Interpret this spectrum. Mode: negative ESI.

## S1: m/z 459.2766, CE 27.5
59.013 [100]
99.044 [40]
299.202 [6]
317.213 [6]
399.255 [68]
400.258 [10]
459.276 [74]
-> Ion formula probably C27H39O6-.

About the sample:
Species named by the depositors: Solidago canadensis
Instrument: Q Exactive
Dataset: Reference metabolome of Solidago canadensis, several tissues, redundant spectra removed
